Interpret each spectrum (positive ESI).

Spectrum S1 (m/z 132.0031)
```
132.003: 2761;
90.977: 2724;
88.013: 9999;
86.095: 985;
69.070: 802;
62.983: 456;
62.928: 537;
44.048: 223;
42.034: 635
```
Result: Reads as inorganic or metal-containing ion. A better scan would help confirm this. Confidence 0.78. Elutes at 266 s.

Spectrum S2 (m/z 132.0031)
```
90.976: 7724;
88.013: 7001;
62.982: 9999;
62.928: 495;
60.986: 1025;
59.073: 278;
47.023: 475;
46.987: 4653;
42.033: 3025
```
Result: Reads as inorganic or metal-containing ion. Confidence 0.80. Elutes at 266 s.

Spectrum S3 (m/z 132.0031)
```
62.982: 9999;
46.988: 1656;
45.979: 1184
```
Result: Reads as inorganic or metal-containing ion. Confidence 0.80. Elutes at 266 s.

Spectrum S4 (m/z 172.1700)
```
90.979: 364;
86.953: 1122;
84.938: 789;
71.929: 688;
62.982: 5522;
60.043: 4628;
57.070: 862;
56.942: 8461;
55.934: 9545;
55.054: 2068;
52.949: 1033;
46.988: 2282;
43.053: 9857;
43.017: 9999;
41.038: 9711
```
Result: Likely formula C10H21NO ([M+H]+, ion C10H22NO+). A better scan would help confirm this. Confidence 0.72. Elutes at 267 s.
Peak formulas, by exact mass: 60.043 C2H6NO+ loss of C8H16; 57.070 C4H9+ loss of C6H13NO; 55.054 C4H7+ loss of C6H15NO; 43.053 C3H7+ loss of C7H15NO; 43.017 C2H3O+ loss of C8H19N; 41.038 C3H5+ loss of C7H17NO

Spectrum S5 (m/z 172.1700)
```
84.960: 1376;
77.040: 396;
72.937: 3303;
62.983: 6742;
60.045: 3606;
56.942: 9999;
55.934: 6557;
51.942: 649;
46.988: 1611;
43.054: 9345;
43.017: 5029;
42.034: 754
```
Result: Likely formula C10H21NO ([M+H]+, ion C10H22NO+). Some main peaks are unassigned, so the spectrum may be mixed. Elutes at 269 s.

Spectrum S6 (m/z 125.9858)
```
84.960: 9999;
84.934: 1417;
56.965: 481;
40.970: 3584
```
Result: Reads as inorganic or metal-containing ion. Confidence 0.80. Elutes at 269 s.

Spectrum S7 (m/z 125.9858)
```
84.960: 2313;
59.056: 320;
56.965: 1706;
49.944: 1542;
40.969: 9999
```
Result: Reads as inorganic or metal-containing ion. A better scan would help confirm this. Confidence 0.76. Elutes at 269 s.

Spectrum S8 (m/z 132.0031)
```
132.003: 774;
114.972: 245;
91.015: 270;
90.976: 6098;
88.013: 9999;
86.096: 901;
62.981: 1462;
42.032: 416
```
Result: Reads as inorganic or metal-containing ion. A better scan would help confirm this. Confidence 0.78. Elutes at 269 s.

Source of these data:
Species: Phaeobacter piscinae
Mass spectrometer: 6540 Q-TOF LC/MS
Sample metadata: strain: S26; genotype: tdaB deletion mutant; genome: PRJNA266107; time: 72 h
Data set: Phaeobacter and mutant time series 17 and 72 hours
